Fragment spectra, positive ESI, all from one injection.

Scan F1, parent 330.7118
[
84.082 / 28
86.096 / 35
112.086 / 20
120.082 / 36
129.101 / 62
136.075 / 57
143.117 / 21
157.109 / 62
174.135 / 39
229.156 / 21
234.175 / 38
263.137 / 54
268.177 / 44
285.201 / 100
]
Fragments with one fitting formula: 86.096 C5H12N+. Possible markers: 86.096 (leucine or isoleucine immonium). Retention 197 s.

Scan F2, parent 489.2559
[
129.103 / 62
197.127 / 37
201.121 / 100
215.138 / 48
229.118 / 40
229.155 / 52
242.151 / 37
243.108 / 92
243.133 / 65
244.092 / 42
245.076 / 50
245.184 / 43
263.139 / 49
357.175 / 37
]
Fragments with one fitting formula: 129.103 C6H13N2O+. Retention 203 s.

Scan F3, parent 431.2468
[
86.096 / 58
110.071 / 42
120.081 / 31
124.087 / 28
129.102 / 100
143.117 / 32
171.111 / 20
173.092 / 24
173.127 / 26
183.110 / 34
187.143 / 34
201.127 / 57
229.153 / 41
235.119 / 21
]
Fragments with one fitting formula: 173.092 C7H13N2O3+, 129.102 C6H13N2O+, 110.071 C5H8N3+, 86.096 C5H12N+. Possible markers: 110.071 (histidine immonium), 86.096 (leucine or isoleucine immonium). Retention 195 s.

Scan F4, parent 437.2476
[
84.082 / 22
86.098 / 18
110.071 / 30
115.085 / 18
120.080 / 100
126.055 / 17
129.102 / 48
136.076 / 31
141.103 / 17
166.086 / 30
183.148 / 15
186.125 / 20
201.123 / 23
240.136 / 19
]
Fragments with one fitting formula: 166.086 C9H12NO2+, 136.076 C8H10NO+, 129.102 C6H13N2O+, 126.055 C6H8NO2+, 120.080 C8H10N+, 110.071 C5H8N3+. Possible markers: 136.076 (tyrosine immonium), 120.080 (phenylalanine immonium), 110.071 (histidine immonium). Retention 200 s.

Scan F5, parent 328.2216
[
84.082 / 25
86.097 / 17 C5H12N+
110.071 / 74 C5H8N3+
112.087 / 25 C5H10N3+
119.050 / 16 C8H7O+
120.081 / 100 C8H10N+
129.101 / 19
136.075 / 54 C8H10NO+
137.080 / 17
143.117 / 16 C7H15N2O+
156.074 / 44
201.122 / 23 C9H17N2O3+
215.138 / 37 C10H19N2O3+
229.152 / 25
]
Tentatively Ile-Pro-Val, CCC(C)C(N)C(=O)N1CCCC1C(=O)NC(C(=O)O)C(C)C or a related isomer (C16H29N3O4, [M+H]+). This scan alone may not settle the call. Retention 193 s.
Possible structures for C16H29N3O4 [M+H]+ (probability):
- 22% Ile-Pro-Val, CCC(C)C(N)C(=O)N1CCCC1C(=O)NC(C(=O)O)C(C)C
- 10% Leu-Pro-Val, CC(C)CC(N)C(=O)N1CCCC1C(=O)NC(C(=O)O)C(C)C
- 68% something else

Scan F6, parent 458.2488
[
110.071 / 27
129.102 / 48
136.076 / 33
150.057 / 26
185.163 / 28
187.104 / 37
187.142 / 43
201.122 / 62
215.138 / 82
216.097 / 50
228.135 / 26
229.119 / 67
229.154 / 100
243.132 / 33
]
Fragments with one fitting formula: 129.102 C6H13N2O+, 110.071 C5H8N3+. Possible markers: 110.071 (histidine immonium). Retention 197 s.

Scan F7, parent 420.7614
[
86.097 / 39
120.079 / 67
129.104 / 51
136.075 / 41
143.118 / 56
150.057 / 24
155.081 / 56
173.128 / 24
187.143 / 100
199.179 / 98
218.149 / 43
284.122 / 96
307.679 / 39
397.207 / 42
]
Fragments with one fitting formula: 173.128 C8H17N2O2+, 155.081 C7H11N2O2+, 143.118 C7H15N2O+, 136.075 C8H10NO+. Possible markers: 136.075 (tyrosine immonium). Retention 193 s.

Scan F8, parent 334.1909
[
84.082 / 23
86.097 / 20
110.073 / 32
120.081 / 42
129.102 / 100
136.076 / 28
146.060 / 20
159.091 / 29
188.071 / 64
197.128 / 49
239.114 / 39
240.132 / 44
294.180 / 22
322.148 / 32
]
Fragments with one fitting formula: 159.091 C10H11N2+, 129.102 C6H13N2O+, 120.081 C8H10N+, 86.097 C5H12N+. Possible markers: 159.091 (tryptophan immonium), 120.081 (phenylalanine immonium), 86.097 (leucine or isoleucine immonium). Retention 190 s.

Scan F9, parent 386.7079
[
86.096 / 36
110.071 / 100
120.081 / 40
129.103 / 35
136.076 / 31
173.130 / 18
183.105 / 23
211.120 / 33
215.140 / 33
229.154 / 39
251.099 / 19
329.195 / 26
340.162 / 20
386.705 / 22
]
Fragments with one fitting formula: 120.081 C8H10N+, 110.071 C5H8N3+, 86.096 C5H12N+. Possible markers: 120.081 (phenylalanine immonium), 110.071 (histidine immonium), 86.096 (leucine or isoleucine immonium). Retention 192 s.

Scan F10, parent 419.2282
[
86.097 / 53 C5H12N+
110.072 / 36
120.080 / 59 C8H10N+
129.102 / 49 C6H13N2O+
133.030 / 19
136.077 / 25
143.118 / 100 C7H15N2O+
155.082 / 37 C7H11N2O2+
171.113 / 16 C8H15N2O2+
187.143 / 51 C9H19N2O2+
197.102 / 20
226.116 / 16
256.130 / 15 C13H20O5+•
284.121 / 41
]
Best ion formula, uncertain: C21H31N4O5+. This spectrum alone may not be enough to confirm it. Retention 201 s.

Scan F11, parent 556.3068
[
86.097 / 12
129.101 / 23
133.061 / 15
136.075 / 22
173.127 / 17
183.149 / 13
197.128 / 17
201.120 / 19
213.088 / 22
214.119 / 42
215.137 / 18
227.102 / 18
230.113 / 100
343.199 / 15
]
Fragments with one fitting formula: 136.075 C8H10NO+. Possible markers: 136.075 (tyrosine immonium). Retention 191 s.

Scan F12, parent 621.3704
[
120.081 / 59 C8H10N+
129.103 / 71 C6H13N2O+
166.085 / 56 C9H12NO2+
173.127 / 57 C8H17N2O2+
197.131 / 50 C15H17+
201.121 / 85
211.143 / 47 C11H19N2O2+
215.139 / 49 C10H19N2O3+
229.116 / 49
235.116 / 99
245.076 / 50 C9H13N2O6+
258.142 / 56 C9H18N6O3+•
263.138 / 64 C14H19N2O3+
437.253 / 100
]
Likely formula C29H48N8O7 ([M+H]+, ion C29H49N8O7+). Class: Polypeptides. This scan alone may not settle the call. Retention 200 s.

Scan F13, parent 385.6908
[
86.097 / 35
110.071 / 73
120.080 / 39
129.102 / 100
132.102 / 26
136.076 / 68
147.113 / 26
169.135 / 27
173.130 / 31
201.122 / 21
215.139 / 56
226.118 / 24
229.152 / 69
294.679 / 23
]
Fragments with one fitting formula: 147.113 C6H15N2O2+, 136.076 C8H10NO+, 129.102 C6H13N2O+, 110.071 C5H8N3+, 86.097 C5H12N+. Possible markers: 136.076 (tyrosine immonium), 110.071 (histidine immonium), 86.097 (leucine or isoleucine immonium). Retention 196 s.

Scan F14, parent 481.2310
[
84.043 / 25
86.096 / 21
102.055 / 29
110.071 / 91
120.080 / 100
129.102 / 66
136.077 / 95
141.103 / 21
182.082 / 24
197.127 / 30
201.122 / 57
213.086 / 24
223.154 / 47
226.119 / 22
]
Fragments with one fitting formula: 129.102 C6H13N2O+, 110.071 C5H8N3+, 102.055 C4H8NO2+, 86.096 C5H12N+. Possible markers: 110.071 (histidine immonium), 86.096 (leucine or isoleucine immonium). Retention 192 s.

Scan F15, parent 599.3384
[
129.102 / 24 C6H13N2O+
155.082 / 30 C7H11N2O2+
171.112 / 23 C8H15N2O2+
183.149 / 16 C10H19N2O+
229.152 / 26
242.148 / 29 C9H18N6O2+•
284.124 / 100 C12H18N3O5+
285.128 / 18
299.173 / 26
300.152 / 19
369.212 / 31
397.207 / 60 C18H29N4O6+
486.254 / 60 C21H36N5O8+
599.339 / 72 precursor
]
Likely formula C27H46N6O9 ([M+H]+, ion C27H47N6O9+). Retention 193 s.

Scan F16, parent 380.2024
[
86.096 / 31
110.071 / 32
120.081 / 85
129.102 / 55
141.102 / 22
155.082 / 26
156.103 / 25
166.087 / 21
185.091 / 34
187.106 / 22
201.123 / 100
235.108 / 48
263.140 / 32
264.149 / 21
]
Fragments with one fitting formula: 155.082 C7H11N2O2+, 141.102 C7H13N2O+, 129.102 C6H13N2O+, 120.081 C8H10N+, 110.071 C5H8N3+, 86.096 C5H12N+. Possible markers: 120.081 (phenylalanine immonium), 110.071 (histidine immonium), 86.096 (leucine or isoleucine immonium). Retention 195 s.

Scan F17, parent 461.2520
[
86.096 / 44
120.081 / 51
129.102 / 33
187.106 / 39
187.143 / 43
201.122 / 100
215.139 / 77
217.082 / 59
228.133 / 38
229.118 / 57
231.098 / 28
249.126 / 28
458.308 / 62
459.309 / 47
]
Fragments with one fitting formula: 129.102 C6H13N2O+, 120.081 C8H10N+, 86.096 C5H12N+. Possible markers: 120.081 (phenylalanine immonium), 86.096 (leucine or isoleucine immonium). Retention 195 s.

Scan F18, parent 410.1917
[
86.097 / 21 C5H12N+
110.070 / 39
120.080 / 17 C8H10N+
129.102 / 44 C6H13N2O+
136.076 / 73 C8H10NO+
141.103 / 20
156.101 / 28 C8H14NO2+
159.091 / 12 C10H11N2+
165.055 / 19 C9H9O3+
167.082 / 13 C8H11N2O2+
183.113 / 21 C9H15N2O2+
201.122 / 100 C9H17N2O3+
202.128 / 14
213.086 / 12
]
Tentatively Leu-Asp-Tyr, CC(C)CC(N)C(=O)NC(CC(=O)O)C(=O)NC(Cc1ccc(O)cc1)C(=O)O or a related isomer (C19H27N3O7, [M+H]+). Class: Polypeptides. Retention 193 s.

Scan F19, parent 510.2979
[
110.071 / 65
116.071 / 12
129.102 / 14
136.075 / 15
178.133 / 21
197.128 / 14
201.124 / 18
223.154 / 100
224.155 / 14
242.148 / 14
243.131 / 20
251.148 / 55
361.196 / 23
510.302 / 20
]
Fragments with one fitting formula: 136.075 C8H10NO+, 129.102 C6H13N2O+, 116.071 C5H10NO2+, 110.071 C5H8N3+. Possible markers: 110.071 (histidine immonium). Retention 190 s.

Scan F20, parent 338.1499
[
110.070 / 52 C5H8N3+
120.080 / 66 C8H10N+
129.102 / 32 C6H13N2O+
137.064 / 30 C8H8FN+•
148.057 / 100
151.067 / 44 C8H8FN2+
162.071 / 53 C10H9FN+
163.066 / 80 C9H8FN2+
189.081 / 33 C11H10FN2+
191.094 / 33 C11H13NO2+•
195.091 / 52 C13H11N2+
197.105 / 33
235.122 / 30
296.140 / 34 C14H19FN3O3+ loss of C2H2O
]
Likely formula C16H20FN3O4 ([M+H]+, ion C16H21FN3O4+). Class: Oxazinanes. Retention 202 s.

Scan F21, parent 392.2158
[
104.053 / 17
110.073 / 21
120.080 / 47 C8H10N+
127.086 / 79 C6H11N2O+
129.103 / 21 C6H13N2O+
132.103 / 13 C6H14NO2+
136.076 / 88 C8H10NO+
143.118 / 23 C7H15N2O+
159.089 / 11
175.090 / 32
183.150 / 18 C10H19N2O+
209.093 / 11
229.154 / 100 C11H21N2O3+
230.156 / 14
]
Best ion formula, uncertain: C20H30N3O5+. This scan alone may not settle the call. Retention 201 s.

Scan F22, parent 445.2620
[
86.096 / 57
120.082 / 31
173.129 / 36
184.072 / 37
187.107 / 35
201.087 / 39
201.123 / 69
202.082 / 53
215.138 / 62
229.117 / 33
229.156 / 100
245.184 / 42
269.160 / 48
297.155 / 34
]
Fragments with one fitting formula: 86.096 C5H12N+. Retention 199 s.

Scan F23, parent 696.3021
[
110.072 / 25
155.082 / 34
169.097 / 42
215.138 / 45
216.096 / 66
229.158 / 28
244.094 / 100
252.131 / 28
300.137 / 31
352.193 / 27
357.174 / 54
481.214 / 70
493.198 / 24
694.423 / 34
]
Fragments with one fitting formula: 169.097 C8H13N2O2+. Retention 196 s.

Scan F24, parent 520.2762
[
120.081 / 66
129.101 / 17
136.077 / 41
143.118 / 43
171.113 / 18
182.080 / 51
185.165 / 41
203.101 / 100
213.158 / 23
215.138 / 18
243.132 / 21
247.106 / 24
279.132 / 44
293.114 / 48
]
Fragments with one fitting formula: 171.113 C8H15N2O2+, 143.118 C7H15N2O+, 120.081 C8H10N+. Possible markers: 120.081 (phenylalanine immonium). Retention 202 s.

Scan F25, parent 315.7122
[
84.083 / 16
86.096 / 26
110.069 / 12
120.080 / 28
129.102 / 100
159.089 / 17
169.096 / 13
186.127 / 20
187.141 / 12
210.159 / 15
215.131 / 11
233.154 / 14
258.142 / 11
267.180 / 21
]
Fragments with one fitting formula: 86.096 C5H12N+. Possible markers: 86.096 (leucine or isoleucine immonium). Retention 201 s.

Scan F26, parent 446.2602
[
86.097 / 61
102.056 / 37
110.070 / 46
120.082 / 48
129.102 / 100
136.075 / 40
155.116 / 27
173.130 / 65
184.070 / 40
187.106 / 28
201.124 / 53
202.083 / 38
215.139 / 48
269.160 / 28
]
Fragments with one fitting formula: 129.102 C6H13N2O+, 86.097 C5H12N+. Retention 197 s.

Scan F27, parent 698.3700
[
155.081 / 25 C7H11N2O2+
215.138 / 33 C10H19N2O3+
216.097 / 43 C8H14N3O4+
244.092 / 100 C9H14N3O5+
252.134 / 49 C12H18N3O3+
323.207 / 32
352.200 / 20 C19H24N6O+•
357.175 / 34
358.174 / 20
438.234 / 16
493.205 / 24
497.233 / 17 C21H33N6O8+
567.277 / 19
698.373 / 49 precursor
]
Best ion formula, uncertain: C31H52N7O11+. This scan alone may not settle the call. Retention 203 s.

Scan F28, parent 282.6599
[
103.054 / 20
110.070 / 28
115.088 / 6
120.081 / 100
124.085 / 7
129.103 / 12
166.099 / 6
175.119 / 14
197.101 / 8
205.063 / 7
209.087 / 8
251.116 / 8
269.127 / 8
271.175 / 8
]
Not annotated. Retention 190 s.

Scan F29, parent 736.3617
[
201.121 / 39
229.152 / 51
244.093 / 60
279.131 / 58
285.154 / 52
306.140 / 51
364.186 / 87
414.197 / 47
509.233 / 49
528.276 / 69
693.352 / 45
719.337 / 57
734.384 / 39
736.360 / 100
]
Losses from the precursor: NH3 to 719.337. Retention 200 s.

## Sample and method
Species: Homo sapiens
Acquired on: maXis
Preparation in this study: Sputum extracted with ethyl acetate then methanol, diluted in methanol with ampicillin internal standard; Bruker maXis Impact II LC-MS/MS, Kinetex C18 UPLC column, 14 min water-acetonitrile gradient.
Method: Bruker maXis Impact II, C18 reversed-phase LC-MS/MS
Extract: ethyl acetate and methanol
Material: sputum
Clinical group: cystic fibrosis
Title: Longitudinal CF Sputum Samples
Tags: Cystic Fibrosis
MassIVE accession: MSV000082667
